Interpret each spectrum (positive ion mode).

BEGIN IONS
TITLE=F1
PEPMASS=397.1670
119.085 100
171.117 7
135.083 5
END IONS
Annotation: By mass alone: 171.117 C13H15+, 119.085 C9H11+. Retention time: 0.6 min.

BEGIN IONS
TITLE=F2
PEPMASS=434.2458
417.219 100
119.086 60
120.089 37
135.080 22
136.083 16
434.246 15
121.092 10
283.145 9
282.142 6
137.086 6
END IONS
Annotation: Ion formula probably C26H32N3O3+. A better scan would help confirm this. Estimated probability 0.76. Retention time: 0.6 min.
Fragment ions: 434.246 = precursor; 417.219 = C26H29N2O3+ (NH3 lost); 283.145 = C17H19N2O2+ (C9H13NO lost); 135.080 = C9H11O+; 119.086 = C9H11+

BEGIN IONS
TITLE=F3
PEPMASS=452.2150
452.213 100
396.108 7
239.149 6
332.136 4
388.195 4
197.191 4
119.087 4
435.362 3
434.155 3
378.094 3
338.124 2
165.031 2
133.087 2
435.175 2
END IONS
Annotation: By mass alone: 133.087 C6H13O3+. Retention time: 0.8 min.

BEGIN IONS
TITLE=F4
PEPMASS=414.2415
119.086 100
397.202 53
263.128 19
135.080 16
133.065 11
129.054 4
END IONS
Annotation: Tentative formulas, best first: C23H32N3O4+ 0.14. By mass alone: 119.086 C9H11+. Retention time: 0.9 min.

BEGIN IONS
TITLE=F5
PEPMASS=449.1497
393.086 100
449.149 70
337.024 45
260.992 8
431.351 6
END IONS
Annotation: Tentative formulas, best first: C21H26N2O7P+ 0.15. Mass differences fit C4H8 to 393.086. Retention time: 0.9 min.

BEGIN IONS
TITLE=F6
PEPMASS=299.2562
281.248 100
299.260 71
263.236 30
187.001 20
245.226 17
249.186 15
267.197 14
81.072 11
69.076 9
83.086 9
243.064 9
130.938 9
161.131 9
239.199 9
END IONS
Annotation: By mass alone: 83.086 C6H11+. Retention time: 0.9 min.

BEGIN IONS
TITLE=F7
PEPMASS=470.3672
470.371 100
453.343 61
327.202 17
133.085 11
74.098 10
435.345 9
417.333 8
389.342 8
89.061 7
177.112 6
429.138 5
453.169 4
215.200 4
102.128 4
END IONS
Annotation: Ion C23H52NO8+, likely [M+NH4]+ of C23H48O8; structure open. Estimated probability 0.70. Retention time: 0.9 min.
Possible structures for C23H48O8 [M+NH4]+ (probability): CCCCCCCCCOCCOCCOCCOCCOCCOCCOCCO 38%; not listed 62%
Fragment ions: 470.371 = precursor; 453.343 = C23H49O8+ (NH3 lost); 327.202 = C14H31O8+ (C9H21N lost); 215.200 = C13H27O2+; 177.112 = C8H17O4+; 133.085 = C6H13O3+; 89.061 = C4H9O2+

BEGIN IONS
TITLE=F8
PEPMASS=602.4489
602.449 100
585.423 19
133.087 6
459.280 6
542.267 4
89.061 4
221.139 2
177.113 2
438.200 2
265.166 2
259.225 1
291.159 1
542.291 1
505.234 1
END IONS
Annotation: [M+NH4]+ of C29H60O11; best candidate, uncertain: CCCCCCCCCOCCOCCOCCOCCOCCOCCOCCOCCOCCOCCO. Estimated probability 0.54. Retention time: 1.0 min.
Possible structures for C29H60O11 [M+NH4]+ (probability): CCCCCCCCCOCCOCCOCCOCCOCCOCCOCCOCCOCCOCCO 54%; not listed 46%
Fragment ions: 602.449 = precursor; 585.423 = C29H61O11+ (NH3 lost); 459.280 = C20H43O11+ (C9H21N lost); 291.159 = C17H23O4+; 265.166 = C12H25O6+; 221.139 = C10H21O5+; 177.113 = C8H17O4+; 133.087 = C6H13O3+

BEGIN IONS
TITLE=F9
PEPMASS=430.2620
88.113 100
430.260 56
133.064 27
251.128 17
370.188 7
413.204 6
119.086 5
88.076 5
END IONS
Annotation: Tentative formulas, best first: C25H36NO5+ 0.31. By mass alone: 119.086 C9H11+, 88.113 C5H14N+. Retention time: 1.0 min.

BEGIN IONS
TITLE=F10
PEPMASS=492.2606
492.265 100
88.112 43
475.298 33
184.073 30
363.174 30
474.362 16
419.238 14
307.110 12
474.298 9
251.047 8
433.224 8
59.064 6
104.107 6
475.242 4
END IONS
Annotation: By mass alone: 104.107 C5H14NO+, 88.112 C5H14N+. Retention time: 1.0 min.

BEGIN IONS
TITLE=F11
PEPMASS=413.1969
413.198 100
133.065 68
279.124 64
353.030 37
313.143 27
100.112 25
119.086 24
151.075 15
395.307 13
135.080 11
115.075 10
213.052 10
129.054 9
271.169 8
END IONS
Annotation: Ion formula probably C24H29O6+. A better scan would help confirm this. Estimated probability 0.74. Retention time: 1.0 min.
Fragment ions: 413.198 = precursor; 313.143 = C19H21O4+ (C5H8O2 lost); 279.124 = C15H19O5+ (C9H10O lost); 271.169 = C18H23O2+ (C6H6O4 lost); 151.075 = C9H11O2+; 135.080 = C9H11O+; 133.065 = C9H9O+; 129.054 = C6H9O3+; 119.086 = C9H11+; 115.075 = C6H11O2+

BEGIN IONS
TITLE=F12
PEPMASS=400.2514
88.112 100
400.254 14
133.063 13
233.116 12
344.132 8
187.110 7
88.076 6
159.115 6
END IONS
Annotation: By mass alone: 88.112 C5H14N+, 88.076 C4H10NO+. Retention time: 1.1 min.

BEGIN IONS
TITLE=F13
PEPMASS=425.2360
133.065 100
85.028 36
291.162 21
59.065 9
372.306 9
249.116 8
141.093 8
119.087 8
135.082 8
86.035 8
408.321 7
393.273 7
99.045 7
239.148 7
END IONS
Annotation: By mass alone: 119.087 C9H11+, 99.045 C5H7O2+, 85.028 C4H5O2+. Retention time: 1.2 min.

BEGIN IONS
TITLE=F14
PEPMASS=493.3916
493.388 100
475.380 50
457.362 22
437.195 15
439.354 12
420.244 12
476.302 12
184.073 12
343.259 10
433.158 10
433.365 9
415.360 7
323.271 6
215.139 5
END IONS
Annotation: Ion formula probably C30H53O5+. Retention time: 1.2 min.

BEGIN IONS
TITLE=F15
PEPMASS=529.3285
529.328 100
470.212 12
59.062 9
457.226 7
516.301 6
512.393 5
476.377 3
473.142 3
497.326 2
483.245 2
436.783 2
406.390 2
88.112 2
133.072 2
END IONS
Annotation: Ion formula probably C30H45N2O6+. This ion alone may not settle the call. Retention time: 1.2 min.

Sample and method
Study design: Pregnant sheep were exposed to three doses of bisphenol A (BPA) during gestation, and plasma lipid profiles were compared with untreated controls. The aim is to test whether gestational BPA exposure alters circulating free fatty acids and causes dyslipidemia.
Run type: pooled QC
Data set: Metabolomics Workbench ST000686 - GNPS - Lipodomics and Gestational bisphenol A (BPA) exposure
